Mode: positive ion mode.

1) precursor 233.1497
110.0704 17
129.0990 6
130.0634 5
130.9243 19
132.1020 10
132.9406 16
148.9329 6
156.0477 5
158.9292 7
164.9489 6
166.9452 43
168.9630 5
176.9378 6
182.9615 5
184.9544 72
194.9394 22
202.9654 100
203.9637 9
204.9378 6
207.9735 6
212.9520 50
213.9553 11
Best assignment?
Reads as inorganic or metal-containing ion. Elutes at 143 s.

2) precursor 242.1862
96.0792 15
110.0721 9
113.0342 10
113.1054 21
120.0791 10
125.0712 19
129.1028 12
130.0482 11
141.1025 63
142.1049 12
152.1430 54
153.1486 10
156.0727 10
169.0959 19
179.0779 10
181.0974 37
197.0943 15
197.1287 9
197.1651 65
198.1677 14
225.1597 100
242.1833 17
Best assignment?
Neutral losses: NH3 to 225.1597, CH3NO to 197.1651. Fragments with one fitting formula: 152.1430 C10H18N+, 113.0342 C4H5N2O2+. Elutes at 141 s.

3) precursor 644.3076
129.1018 8 C6H13N2O+
147.1126 14 C6H15N2O2+
226.1545 16 C11H20N3O2+
238.1164 8
244.1659 100
245.1677 15
266.1126 9
315.2039 11
330.1118 56
331.1138 9
332.1100 5
337.1516 4
553.2886 5
580.3094 47
581.3128 16
644.3080 56 precursor
What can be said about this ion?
Best ion formula, uncertain: C27H46N7O9S+. Elutes at 132 s.

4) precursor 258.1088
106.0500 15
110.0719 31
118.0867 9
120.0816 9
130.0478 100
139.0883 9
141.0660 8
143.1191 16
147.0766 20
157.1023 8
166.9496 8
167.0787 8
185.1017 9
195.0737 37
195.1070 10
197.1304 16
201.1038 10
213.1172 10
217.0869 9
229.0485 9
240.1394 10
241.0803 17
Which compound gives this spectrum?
Composition C10H16N3O5+; not identified further. This scan alone may not settle the call. Some main peaks are unassigned, so the spectrum may be mixed. Elutes at 137 s.

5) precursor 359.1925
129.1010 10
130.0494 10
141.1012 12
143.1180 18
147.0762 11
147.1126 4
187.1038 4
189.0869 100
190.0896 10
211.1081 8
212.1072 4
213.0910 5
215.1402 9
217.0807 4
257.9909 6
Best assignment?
Fragments with one fitting formula: 147.0762 C5H11N2O3+, 130.0494 C5H8NO3+. Elutes at 135 s.

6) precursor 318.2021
112.0846 11
128.1086 17
129.1035 6
130.0493 6 C5H8NO3+
143.1194 7
156.9797 12
157.9874 8
158.0919 71 C6H12N3O2+
159.0806 6 C11H11O+
173.1278 100 C8H17N2O2+
173.9854 6
185.1647 55 C10H21N2O+
186.1667 10
187.0761 7
188.9717 13
201.1259 8
203.1037 6
205.0811 7 C7H13N2O5+
215.1374 28 C10H19N2O3+
219.1298 13
257.9905 14
258.9969 7
Best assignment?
Ion C14H28N3O5+, likely [M+H]+ of C14H27N3O5; structure open. This scan alone may not settle the call. Elutes at 136 s.
Candidates for C14H27N3O5 [M+H]+, with the chance of each: Ser-Leu-Val, CC(C)CC(NC(=O)C(N)CO)C(=O)NC(C(=O)O)C(C)C (0.27); Val-Leu-Ser, CC(C)CC(NC(=O)C(N)C(C)C)C(=O)NC(CO)C(=O)O (0.07); Ser-Ile-Val, CCC(C)C(NC(=O)C(N)CO)C(=O)NC(C(=O)O)C(C)C (0.03); something else (0.63)

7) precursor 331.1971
101.0701 9 C4H9N2O+
130.0526 11 C8H6N2+•
136.0587 15
151.0856 11 C8H11N2O+
152.1067 12 C9H14NO+
155.0807 10 C7H11N2O2+
156.0797 12 C11H10N+
157.1341 22
166.0838 13
169.1051 11
173.0898 12
185.1224 9
186.1225 10 C8H16N3O2+
187.1432 89 C9H19N2O2+
200.1026 100 C8H14N3O3+
201.0871 72
202.0867 12
215.1391 15
218.1143 13
241.1244 10
257.9967 9
286.1548 11
What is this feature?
Ion C14H27N4O5+, likely [M+H]+ of C14H26N4O5; structure open. Elutes at 134 s.

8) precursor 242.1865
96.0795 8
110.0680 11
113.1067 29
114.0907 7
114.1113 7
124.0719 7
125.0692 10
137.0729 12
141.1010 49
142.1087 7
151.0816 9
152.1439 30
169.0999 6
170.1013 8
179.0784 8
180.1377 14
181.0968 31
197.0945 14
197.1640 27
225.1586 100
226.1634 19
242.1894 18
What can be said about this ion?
Candidate ion formulas, none certain: C12H24N3O2+ (44% of fragment height). Top candidate: [M+H]+ of C12H23N3O2. If C12H24N3O2+: fragment formulas: 225.1586 C12H21N2O2+, 197.1640 C11H21N2O+, 180.1377 C11H18NO+, 141.1010 C7H13N2O+, 114.0907 C6H12NO+, 113.1067 C6H13N2+, 96.0795 C6H10N+. Neutral losses: NH3 to 225.1586, CH3NO to 197.1640. Elutes at 142 s.

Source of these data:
Organism: Cutibacterium acnes
Mass spectrometer: maXis
Study design: Cutibacterium acnes and Staphylococcus aureus skin bacteria were grown alone and together in BHI medium under anaerobic conditions for several days. Culture supernatants were profiled by LC-MS/MS to find metabolites changed by coculture, alongside medium and analysis blanks.
Sample metadata: extract: methanol-water (4:1); medium: BHI broth, anaerobic; treatment: monoculture; material: culture supernatant; time: day 6; strain: KPA171202
Project: C.acnes and S.aureus BHI coculture
Tags: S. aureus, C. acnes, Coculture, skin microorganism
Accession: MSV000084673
